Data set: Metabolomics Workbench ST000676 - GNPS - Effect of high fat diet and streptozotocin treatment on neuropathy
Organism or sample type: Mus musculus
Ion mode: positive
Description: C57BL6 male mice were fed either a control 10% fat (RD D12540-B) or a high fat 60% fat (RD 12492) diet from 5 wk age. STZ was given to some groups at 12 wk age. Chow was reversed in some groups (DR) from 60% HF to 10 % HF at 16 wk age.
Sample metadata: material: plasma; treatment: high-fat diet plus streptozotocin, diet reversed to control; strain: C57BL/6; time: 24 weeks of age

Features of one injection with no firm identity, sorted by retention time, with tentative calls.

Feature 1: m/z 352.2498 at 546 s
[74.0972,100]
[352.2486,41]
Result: Ion formula C20H34NO4+; adduct and structure open. A better scan would help confirm this.
Peak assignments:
- 352.2486: C20H34NO4+ precursor
- 74.0972: C4H12N+

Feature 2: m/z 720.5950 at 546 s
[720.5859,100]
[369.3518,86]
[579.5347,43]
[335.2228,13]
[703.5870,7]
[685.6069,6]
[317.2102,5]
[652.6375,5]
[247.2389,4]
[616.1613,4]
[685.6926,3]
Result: Tentatively CCCCCC(O)C=CC1C(=O)C=CC1CC=CCCCC(=O)OC1CCC2(C)C(=CCC3C2CCC2(C)C(C(C)CCCC(C)C)CCC32)C1 (C47H74O4, [M+NH4]+). Class: Steroids and steroid derivatives.
Peak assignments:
- 720.5859: C47H78NO4+ precursor
- 579.5347: C37H71O4+ (loss of C10H7N)
- 369.3518: C27H45+
- 335.2228: C20H31O4+
- 317.2102: C20H29O3+
Candidates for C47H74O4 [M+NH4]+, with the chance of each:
- CCCCCC(O)C=CC1C(=O)C=CC1CC=CCCCC(=O)OC1CCC2(C)C(=CCC3C2CCC2(C)C(C(C)CCCC(C)C)CCC32)C1 (0.58)
- other (0.42)

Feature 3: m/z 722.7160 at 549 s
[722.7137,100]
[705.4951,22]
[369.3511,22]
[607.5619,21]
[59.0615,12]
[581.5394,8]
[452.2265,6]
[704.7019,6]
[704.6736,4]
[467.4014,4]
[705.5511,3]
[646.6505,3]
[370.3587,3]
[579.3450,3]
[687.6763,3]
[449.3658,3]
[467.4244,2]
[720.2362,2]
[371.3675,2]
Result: Losses from the precursor: H2O to 704.7019, H2O + NH3 to 687.6763. Small ions: 59.0615 C2H7N2+.

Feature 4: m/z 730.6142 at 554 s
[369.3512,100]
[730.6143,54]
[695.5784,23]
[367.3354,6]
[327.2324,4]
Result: Likely the lipid CE 22:6;O (C49H76O3, [M+NH4]+).
Peak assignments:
- 730.6143: C49H80NO3+ precursor
- 695.5784: C49H75O2+ (loss of H2O + NH3)
- 369.3512: C27H45+
- 367.3354: C27H43+
- 327.2324: C22H31O2+

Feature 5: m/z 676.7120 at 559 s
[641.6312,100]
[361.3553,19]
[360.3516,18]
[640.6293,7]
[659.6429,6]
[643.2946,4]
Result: Likely inorganic or metal-containing ion.

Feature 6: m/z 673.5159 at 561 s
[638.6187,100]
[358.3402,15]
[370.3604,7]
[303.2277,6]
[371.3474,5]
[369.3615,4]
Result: Likely inorganic or metal-containing ion.

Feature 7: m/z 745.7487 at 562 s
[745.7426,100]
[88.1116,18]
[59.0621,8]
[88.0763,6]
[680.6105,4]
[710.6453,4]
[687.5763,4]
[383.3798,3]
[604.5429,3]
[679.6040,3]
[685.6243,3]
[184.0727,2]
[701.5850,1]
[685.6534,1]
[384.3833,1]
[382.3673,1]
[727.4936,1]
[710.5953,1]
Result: Small ions: 88.1116 C5H14N+, 88.0763 C4H10NO+.

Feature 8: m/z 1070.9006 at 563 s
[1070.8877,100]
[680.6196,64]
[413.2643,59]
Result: Ion formula probably C66H120NO9+. This ion alone may not settle the call.
Peak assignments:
- 1070.8877: C66H120NO9+ precursor
- 680.6196: C42H82NO5+
- 413.2643: C26H37O4+

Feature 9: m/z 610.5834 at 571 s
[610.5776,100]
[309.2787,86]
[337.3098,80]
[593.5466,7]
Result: Ion formula probably C38H76NO4+.
Peak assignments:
- 610.5776: C38H76NO4+ precursor
- 593.5466: C38H73O4+ (loss of NH3)
- 337.3098: C22H41O2+
- 309.2787: C20H37O2+

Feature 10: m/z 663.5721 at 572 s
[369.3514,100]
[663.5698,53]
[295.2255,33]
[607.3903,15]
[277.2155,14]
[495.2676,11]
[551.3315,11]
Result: Likely formula C45H74O3 ([M+H]+, ion C45H75O3+). Class: Steroids and steroid derivatives.
Peak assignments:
- 663.5698: C45H75O3+ precursor
- 369.3514: C27H45+
- 295.2255: C18H31O3+
- 277.2155: C18H29O2+
Candidates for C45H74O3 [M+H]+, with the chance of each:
- CCCCCc1oc(CCCCCCC(=O)OC2CCC3(C)C(=CCC4C3CCC3(C)C(C(C)CCCC(C)C)CCC43)C2)c(C)c1C (0.14)
- other (0.86)

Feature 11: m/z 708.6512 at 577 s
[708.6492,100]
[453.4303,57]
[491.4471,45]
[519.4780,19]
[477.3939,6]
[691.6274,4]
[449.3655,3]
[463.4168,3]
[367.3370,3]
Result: Ion formula probably C44H86NO5+.
Peak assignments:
- 708.6492: C44H86NO5+ precursor
- 691.6274: C44H83O5+ (loss of NH3)
- 519.4780: C34H63O3+ (loss of C10H23NO2)
- 491.4471: C32H59O3+
- 463.4168: C30H55O3+
- 453.4303: C29H57O3+
- 367.3370: C27H43+

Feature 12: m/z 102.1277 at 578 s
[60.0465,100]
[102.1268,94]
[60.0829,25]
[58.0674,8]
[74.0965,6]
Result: Ion formula probably C6H16N+. Some main peaks are unassigned, so the spectrum may be mixed.

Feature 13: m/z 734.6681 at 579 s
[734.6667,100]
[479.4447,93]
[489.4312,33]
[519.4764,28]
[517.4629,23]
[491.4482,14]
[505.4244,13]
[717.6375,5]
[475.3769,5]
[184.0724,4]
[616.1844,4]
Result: Ion formula probably C46H88NO5+.
Peak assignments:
- 734.6667: C46H88NO5+ precursor
- 717.6375: C46H85O5+ (loss of NH3)
- 519.4764: C34H63O3+
- 517.4629: C34H61O3+
- 505.4244: C32H57O4+
- 491.4482: C32H59O3+
- 489.4312: C32H57O3+
- 479.4447: C31H59O3+

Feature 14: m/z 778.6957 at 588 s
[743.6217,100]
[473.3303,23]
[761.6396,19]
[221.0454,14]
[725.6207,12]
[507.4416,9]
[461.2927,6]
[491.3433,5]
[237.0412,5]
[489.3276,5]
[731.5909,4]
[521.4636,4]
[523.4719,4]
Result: Ion formula C48H92NO6+; adduct and structure open. A better scan would help confirm this.

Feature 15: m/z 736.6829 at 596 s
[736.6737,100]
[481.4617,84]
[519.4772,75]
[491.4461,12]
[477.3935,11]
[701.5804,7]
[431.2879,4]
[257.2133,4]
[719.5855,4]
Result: Ion formula probably C46H90NO5+.
Peak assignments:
- 736.6737: C46H90NO5+ precursor
- 519.4772: C34H63O3+
- 491.4461: C32H59O3+
- 481.4617: C31H61O3+

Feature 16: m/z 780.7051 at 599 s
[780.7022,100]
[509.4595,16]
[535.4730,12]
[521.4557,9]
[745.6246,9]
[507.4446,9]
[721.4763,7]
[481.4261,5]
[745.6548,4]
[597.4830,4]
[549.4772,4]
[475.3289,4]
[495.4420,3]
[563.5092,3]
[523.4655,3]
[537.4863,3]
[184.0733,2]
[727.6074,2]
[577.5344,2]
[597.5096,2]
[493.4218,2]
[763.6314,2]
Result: Ion formula C48H94NO6+; adduct and structure open. A better scan would help confirm this.

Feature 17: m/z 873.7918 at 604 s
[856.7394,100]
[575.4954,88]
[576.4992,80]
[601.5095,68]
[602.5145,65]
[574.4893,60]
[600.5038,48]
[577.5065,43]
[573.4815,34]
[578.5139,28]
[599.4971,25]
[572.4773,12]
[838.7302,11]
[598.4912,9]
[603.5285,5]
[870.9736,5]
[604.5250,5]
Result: Ion formula probably C56H105O6+. This ion alone may not settle the call.

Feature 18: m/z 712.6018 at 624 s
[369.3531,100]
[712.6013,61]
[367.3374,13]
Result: A weak lead: CE 22:7, C49H74O2, [M+NH4]+.
Peak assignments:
- 712.6013: C49H78NO2+ precursor
- 369.3531: C27H45+
- 367.3374: C27H43+

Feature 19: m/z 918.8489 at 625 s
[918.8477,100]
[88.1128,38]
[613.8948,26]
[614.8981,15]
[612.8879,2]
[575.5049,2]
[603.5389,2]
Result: Ion formula probably C58H112NO6+.

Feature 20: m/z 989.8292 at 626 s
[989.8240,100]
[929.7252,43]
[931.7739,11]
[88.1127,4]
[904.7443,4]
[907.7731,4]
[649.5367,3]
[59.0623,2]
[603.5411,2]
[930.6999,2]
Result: Ion formula C63H109N2O6+; adduct and structure open. This ion alone may not settle the call.

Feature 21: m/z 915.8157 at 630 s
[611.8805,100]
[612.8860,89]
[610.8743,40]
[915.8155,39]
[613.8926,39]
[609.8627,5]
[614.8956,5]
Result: Ion formula probably C57H107N2O6+. This ion alone may not settle the call. Some main peaks are unassigned, so the spectrum may be mixed.

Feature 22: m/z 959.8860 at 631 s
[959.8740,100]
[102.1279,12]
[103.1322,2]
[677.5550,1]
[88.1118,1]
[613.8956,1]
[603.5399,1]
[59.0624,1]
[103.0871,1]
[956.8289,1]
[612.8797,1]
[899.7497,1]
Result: Ion formula probably C61H116NO6+. What was isolated is the M+1 isotope of that ion.
